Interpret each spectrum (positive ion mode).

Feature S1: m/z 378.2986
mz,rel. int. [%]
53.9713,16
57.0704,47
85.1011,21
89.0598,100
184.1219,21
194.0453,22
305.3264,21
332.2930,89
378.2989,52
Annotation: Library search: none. Formula: undetermined. Mass differences fit CH2O2 to 332.2930. Observed at 164 s.

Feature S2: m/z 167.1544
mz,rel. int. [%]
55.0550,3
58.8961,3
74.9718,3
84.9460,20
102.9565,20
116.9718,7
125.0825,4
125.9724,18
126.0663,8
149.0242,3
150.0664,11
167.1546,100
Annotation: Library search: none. Formula: undetermined. Observed at 165 s.

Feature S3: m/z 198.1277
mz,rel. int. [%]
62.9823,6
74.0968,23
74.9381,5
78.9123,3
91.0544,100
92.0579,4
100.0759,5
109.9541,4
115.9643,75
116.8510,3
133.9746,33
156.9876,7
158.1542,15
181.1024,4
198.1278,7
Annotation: The ion is C14H16N+. Observed at 225 s.

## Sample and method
Acquired on: Q Exactive
Sample metadata: run type: blank
Data set: ONR Primary - Rat - fecal
